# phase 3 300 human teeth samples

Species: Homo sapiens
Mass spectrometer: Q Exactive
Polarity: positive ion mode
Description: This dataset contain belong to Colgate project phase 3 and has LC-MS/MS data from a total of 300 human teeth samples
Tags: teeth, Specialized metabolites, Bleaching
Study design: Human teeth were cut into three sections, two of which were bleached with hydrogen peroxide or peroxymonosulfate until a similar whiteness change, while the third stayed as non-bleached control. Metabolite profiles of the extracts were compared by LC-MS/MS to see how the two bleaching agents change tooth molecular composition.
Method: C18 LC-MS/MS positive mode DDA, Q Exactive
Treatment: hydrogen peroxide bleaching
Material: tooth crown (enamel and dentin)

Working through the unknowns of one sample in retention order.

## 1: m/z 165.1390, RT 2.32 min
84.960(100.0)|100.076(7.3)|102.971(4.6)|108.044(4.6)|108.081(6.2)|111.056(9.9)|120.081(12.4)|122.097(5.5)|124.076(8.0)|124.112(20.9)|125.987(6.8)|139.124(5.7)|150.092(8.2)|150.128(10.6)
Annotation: Tentative composition C10H17N2+. This scan alone may not settle the call. Some main peaks are unassigned, so the spectrum may be mixed.

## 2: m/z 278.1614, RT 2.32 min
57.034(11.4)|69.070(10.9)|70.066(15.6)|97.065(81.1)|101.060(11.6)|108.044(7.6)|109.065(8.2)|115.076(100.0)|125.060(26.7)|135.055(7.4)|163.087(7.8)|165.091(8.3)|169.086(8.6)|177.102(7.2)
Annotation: Formula candidates: C13H20N5O2+ 0.41. Fragments with one fitting formula: 163.087 C9H11N2O+, 115.076 C6H11O2+, 101.060 C5H9O2+, 97.065 C6H9O+, 70.066 C4H8N+, 69.070 C5H9+, 57.034 C3H5O+.

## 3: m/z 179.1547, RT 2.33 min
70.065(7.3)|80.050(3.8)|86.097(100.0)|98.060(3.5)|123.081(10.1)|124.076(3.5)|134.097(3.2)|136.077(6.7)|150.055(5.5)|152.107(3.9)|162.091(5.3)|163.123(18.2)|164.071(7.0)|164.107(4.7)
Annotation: Composition C11H19N2+; not identified further. This scan alone may not settle the call.
Peak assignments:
70.065: C4H8N+
86.097: C5H12N+ loss of C6H7N
163.123: C10H15N2+ loss of CH4

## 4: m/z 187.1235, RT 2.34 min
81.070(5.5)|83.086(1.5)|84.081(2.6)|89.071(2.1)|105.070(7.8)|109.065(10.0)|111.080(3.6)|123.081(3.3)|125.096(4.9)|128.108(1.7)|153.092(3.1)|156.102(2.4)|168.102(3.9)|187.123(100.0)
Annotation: Fragments with one fitting formula: 105.070 C8H9+, 83.086 C6H11+, 81.070 C6H9+.

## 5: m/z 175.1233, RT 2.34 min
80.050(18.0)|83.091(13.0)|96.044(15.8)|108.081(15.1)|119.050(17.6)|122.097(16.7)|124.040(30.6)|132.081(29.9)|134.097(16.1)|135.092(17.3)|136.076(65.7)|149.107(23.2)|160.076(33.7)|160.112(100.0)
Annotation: Tentative composition C11H15N2+.

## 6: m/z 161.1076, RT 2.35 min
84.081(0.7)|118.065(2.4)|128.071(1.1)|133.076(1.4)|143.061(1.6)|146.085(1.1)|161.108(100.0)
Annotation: C10H13N2+; most likely C10H12N2 as [M+H]+. No structure assigned.
Peak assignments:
84.081: C5H10N+ loss of C5H3N
118.065: C8H8N+ loss of C2H5N
133.076: C8H9N2+ loss of C2H4
146.085: C9H10N2+•
161.108: C10H13N2+ (precursor)
Candidates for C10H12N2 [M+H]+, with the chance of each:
3-(1-methyl-2,3-dihydropyrrol-5-yl)pyridine, CN1CCC=C1c1cccnc1 (0.15)
1-methyl-2,3-dihydroquinolin-4-imine, CN1CCC(=N)c2ccccc21 (0.06)
8-ethyl-4,8-diazabicyclo[5.3.0]deca-1(7),2,4,5-tetraene, CCN1CCC2=C1C=C=NC=C2 (0.05)
something else (0.74)

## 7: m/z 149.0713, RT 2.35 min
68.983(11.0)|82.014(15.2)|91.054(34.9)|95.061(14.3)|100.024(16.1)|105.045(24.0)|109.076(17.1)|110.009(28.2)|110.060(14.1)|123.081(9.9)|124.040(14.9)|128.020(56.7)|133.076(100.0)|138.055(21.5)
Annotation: Tentative composition C8H9N2O+.

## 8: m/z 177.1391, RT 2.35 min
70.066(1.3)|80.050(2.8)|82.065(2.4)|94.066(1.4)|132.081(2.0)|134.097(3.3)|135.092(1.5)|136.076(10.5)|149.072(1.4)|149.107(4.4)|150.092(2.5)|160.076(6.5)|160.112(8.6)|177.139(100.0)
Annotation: C11H17N2+; most likely C11H16N2 as [M+H]+. No structure assigned.
Peak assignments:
70.066: C4H8N+
80.050: C5H6N+ loss of C6H11N
82.065: C5H8N+ loss of C6H9N
94.066: C6H8N+ loss of C5H9N
132.081: C9H10N+ loss of C2H7N
134.097: C9H12N+ loss of C2H5N
135.092: C8H11N2+ loss of C3H6
149.107: C9H13N2+ loss of C2H4
160.112: C11H14N+ loss of NH3
177.139: C11H17N2+ (precursor)

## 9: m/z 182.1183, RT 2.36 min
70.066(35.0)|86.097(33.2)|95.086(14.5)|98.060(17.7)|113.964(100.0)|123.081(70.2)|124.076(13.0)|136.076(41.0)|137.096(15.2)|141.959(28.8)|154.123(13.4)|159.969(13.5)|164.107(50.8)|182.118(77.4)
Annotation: C10H16NO2+; most likely C10H15NO2 as [M+H]+. No structure assigned.
Peak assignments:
70.066: C4H8N+
86.097: C5H12N+ loss of C5H4O2
95.086: C7H11+ loss of C3H5NO2
98.060: C5H8NO+ loss of C5H8O
123.081: C8H11O+ loss of C2H5NO
124.076: C7H10NO+ loss of C3H6O
136.076: C8H10NO+ loss of C2H6O
137.096: C9H13O+ loss of CH3NO
154.123: C9H16NO+ loss of CO
164.107: C10H14NO+ loss of H2O
182.118: C10H16NO2+ (precursor)

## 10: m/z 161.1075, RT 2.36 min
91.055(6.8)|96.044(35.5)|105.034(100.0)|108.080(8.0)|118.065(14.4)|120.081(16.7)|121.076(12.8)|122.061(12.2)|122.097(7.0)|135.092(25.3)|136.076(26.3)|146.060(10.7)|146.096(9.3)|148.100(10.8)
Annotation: Composition C10H13N2+; not identified further. This scan alone may not settle the call. Some main peaks are unassigned, so the spectrum may be mixed.

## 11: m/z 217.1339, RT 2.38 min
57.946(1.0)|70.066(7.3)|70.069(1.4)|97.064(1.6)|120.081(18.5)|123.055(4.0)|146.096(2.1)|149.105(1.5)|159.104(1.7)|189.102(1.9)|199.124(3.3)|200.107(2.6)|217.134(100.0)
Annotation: C13H17N2O+; most likely C13H16N2O as [M+H]+. No structure assigned.
Peak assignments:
70.066: C4H8N+
97.064: C6H9O+
120.081: C8H10N+ loss of C5H7NO
123.055: C6H7N2O+ loss of C7H10
146.096: C10H12N+ loss of C3H5NO
189.102: C11H13N2O+ loss of C2H4
199.124: C13H15N2+ loss of H2O
200.107: C13H14NO+ loss of NH3
217.134: C13H17N2O+ (precursor)

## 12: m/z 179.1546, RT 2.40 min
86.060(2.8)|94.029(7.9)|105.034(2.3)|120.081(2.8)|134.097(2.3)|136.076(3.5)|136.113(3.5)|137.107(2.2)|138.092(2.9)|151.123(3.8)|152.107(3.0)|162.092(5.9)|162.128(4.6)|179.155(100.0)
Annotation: Tentative composition C11H19N2+.

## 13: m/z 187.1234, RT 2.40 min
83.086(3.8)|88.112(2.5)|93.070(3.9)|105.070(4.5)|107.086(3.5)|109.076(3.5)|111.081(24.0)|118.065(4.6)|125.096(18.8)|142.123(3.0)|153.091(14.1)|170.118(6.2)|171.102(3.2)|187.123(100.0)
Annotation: Mass differences fit C6H6 to 109.076. Fragments with one fitting formula: 118.065 C8H8N+, 109.076 C6H9N2+, 107.086 C8H11+, 105.070 C8H9+, 93.070 C7H9+, 83.086 C6H11+.

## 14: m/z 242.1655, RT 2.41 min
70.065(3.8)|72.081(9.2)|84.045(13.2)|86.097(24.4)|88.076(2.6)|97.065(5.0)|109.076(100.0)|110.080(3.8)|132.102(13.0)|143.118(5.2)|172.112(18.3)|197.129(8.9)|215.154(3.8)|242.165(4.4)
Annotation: Formula candidates: C15H20N3+ 0.69. Top candidate: [M+H]+ of C15H19N3. Under C15H20N3+: main product ions: 172.112 C12H14N+, 109.076 C6H9N2+, 86.097 C5H12N+, 72.081 C4H10N+.

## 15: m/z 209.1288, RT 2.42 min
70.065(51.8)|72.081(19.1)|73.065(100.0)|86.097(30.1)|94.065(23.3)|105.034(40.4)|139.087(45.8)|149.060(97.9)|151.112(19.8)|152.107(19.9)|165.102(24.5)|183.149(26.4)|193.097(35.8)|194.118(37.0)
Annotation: Tentative composition C11H17N2O2+. This scan alone may not settle the call.
Peak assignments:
70.065: C4H8N+
72.081: C4H10N+
73.065: C4H9O+
86.097: C5H12N+
94.065: C6H8N+
105.034: C7H5O+
139.087: C7H11N2O+ loss of C4H6O
149.060: C9H9O2+ loss of C2H8N2
151.112: C10H15O+ loss of CH2N2O
152.107: C9H14NO+ loss of C2H3NO
165.102: C9H13N2O+ loss of C2H4O
193.097: C10H13N2O2+ loss of CH4

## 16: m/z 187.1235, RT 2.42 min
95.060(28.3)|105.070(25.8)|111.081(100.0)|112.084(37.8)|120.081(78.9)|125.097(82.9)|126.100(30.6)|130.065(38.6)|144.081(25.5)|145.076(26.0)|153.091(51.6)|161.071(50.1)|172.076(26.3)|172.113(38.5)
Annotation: Mass differences fit C3H6 to 145.076. Fragments with one fitting formula: 172.113 C12H14N+, 145.076 C9H9N2+, 144.081 C10H10N+, 130.065 C9H8N+, 120.081 C8H10N+, 105.070 C8H9+, 95.060 C5H7N2+.

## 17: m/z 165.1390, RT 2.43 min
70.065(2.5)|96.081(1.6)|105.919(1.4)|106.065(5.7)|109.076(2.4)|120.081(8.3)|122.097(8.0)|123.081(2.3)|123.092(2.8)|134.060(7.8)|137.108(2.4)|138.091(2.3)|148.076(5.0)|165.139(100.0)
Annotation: Tentative composition C10H17N2+.
Peak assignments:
70.065: C4H8N+ loss of C6H9N
96.081: C6H10N+ loss of C4H7N
106.065: C7H8N+ loss of C3H9N
109.076: C6H9N2+ loss of C4H8
120.081: C8H10N+ loss of C2H7N
122.097: C8H12N+ loss of C2H5N
123.092: C7H11N2+ loss of C3H6
137.108: C8H13N2+ loss of C2H4
165.139: C10H17N2+ (precursor)
Candidates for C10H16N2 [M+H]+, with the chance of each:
C1=C(C2=NCCCC2)CCCN1 (0.11)
something else (0.89)

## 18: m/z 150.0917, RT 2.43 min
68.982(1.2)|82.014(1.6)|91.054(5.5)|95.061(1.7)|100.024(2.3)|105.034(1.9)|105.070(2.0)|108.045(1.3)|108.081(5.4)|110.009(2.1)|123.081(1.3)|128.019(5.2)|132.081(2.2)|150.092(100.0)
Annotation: Tentative composition C9H12NO+.
Peak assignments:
91.054: C7H7+ loss of C2H5NO
105.034: C7H5O+ loss of C2H7N
105.070: C8H9+ loss of CH3NO
108.045: C6H6NO+ loss of C3H6
108.081: C7H10N+ loss of C2H2O
123.081: C8H11O+ loss of HCN
132.081: C9H10N+ loss of H2O
150.092: C9H12NO+ (precursor)

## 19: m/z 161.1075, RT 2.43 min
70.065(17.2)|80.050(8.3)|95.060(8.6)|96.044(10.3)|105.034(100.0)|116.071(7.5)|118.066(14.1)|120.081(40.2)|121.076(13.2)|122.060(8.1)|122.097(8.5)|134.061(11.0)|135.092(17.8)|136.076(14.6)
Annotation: Tentative composition C10H13N2+. This scan alone may not settle the call. Some main peaks are unassigned, so the spectrum may be mixed.

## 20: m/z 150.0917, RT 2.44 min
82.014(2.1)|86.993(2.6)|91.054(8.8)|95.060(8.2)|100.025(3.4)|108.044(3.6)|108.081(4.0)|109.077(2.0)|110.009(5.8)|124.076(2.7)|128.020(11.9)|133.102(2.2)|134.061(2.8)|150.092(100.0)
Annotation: Tentative composition C9H12NO+.

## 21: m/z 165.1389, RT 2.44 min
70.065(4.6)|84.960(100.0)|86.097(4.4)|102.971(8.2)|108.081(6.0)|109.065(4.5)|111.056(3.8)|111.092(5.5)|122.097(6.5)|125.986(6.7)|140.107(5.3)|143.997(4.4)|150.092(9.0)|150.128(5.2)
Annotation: Tentative composition C10H17N2+. This scan alone may not settle the call. Some main peaks are unassigned, so the spectrum may be mixed.

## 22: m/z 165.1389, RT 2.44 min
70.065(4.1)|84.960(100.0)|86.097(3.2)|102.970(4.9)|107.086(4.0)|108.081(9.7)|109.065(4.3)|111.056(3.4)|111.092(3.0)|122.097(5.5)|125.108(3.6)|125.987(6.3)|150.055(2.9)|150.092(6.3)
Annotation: Tentative composition C10H17N2+. This scan alone may not settle the call. Some main peaks are unassigned, so the spectrum may be mixed.

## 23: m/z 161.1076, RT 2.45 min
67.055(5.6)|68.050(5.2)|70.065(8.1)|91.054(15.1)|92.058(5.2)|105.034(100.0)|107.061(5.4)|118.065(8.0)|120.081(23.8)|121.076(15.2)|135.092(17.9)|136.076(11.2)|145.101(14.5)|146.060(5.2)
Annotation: Tentative composition C10H13N2+. This scan alone may not settle the call. Some main peaks are unassigned, so the spectrum may be mixed.

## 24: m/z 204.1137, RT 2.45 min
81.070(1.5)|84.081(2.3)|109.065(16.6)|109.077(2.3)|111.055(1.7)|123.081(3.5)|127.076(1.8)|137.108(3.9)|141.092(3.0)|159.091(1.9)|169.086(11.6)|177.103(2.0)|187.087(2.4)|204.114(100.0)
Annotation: Tentative composition C11H14N3O+. This scan alone may not settle the call.
Peak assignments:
81.070: C6H9+
84.081: C5H10N+
109.065: C7H9O+ loss of C4H5N3
109.077: C6H9N2+ loss of C5H5NO
111.055: C5H7N2O+ loss of C6H7N
123.081: C8H11O+ loss of C3H3N3
137.108: C8H13N2+ loss of C3HNO
177.103: C10H13N2O+ loss of HCN
187.087: C11H11N2O+ loss of NH3
204.114: C11H14N3O+ (precursor)

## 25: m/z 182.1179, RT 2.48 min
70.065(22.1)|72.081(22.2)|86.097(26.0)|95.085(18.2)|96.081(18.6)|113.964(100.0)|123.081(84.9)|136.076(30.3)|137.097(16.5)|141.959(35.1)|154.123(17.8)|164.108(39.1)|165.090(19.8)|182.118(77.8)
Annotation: C10H16NO2+; most likely C10H15NO2 as [M+H]+. No structure assigned.
Peak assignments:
70.065: C4H8N+
72.081: C4H10N+
86.097: C5H12N+ loss of C5H4O2
95.085: C7H11+ loss of C3H5NO2
96.081: C6H10N+ loss of C4H6O2
123.081: C8H11O+ loss of C2H5NO
136.076: C8H10NO+ loss of C2H6O
137.097: C9H13O+ loss of CH3NO
154.123: C9H16NO+ loss of CO
164.108: C10H14NO+ loss of H2O
165.090: C10H13O2+ loss of NH3
182.118: C10H16NO2+ (precursor)

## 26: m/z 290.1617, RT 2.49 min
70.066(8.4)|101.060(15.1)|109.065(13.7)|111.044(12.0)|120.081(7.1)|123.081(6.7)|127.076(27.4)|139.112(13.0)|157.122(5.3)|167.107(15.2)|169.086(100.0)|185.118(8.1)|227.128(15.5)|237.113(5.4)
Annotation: Fragments with one fitting formula: 139.112 C9H15O+, 127.076 C7H11O2+, 123.081 C8H11O+, 120.081 C8H10N+, 111.044 C6H7O2+, 109.065 C7H9O+, 101.060 C5H9O2+, 70.066 C4H8N+.

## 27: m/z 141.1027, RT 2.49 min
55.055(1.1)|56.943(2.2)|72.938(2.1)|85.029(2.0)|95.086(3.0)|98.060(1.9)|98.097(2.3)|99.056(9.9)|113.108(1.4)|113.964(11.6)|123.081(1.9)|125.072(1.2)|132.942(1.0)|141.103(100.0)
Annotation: C7H13N2O+; most likely C7H12N2O as [M+H]+. No structure assigned.

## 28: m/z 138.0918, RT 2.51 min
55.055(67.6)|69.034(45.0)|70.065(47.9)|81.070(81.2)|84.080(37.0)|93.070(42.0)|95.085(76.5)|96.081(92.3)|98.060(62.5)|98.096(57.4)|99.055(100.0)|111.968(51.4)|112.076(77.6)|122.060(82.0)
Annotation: Composition C8H12NO+; not identified further. This scan alone may not settle the call.
Peak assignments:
55.055: C4H7+ loss of C4H5NO
69.034: C4H5O+ loss of C4H7N
70.065: C4H8N+ loss of C4H4O
81.070: C6H9+ loss of C2H3NO
84.080: C5H10N+ loss of C3H2O
93.070: C7H9+ loss of CH3NO
95.085: C7H11+ loss of HNCO
96.081: C6H10N+ loss of C2H2O
98.060: C5H8NO+ loss of C3H4
112.076: C6H10NO+ loss of C2H2
122.060: C7H8NO+ loss of CH4

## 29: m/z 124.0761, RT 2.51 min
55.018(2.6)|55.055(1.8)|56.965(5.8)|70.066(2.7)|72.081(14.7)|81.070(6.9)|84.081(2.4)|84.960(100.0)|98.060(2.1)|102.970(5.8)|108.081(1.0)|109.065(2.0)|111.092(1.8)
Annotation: Tentative composition C7H10NO+. This scan alone may not settle the call. Some main peaks are unassigned, so the spectrum may be mixed.
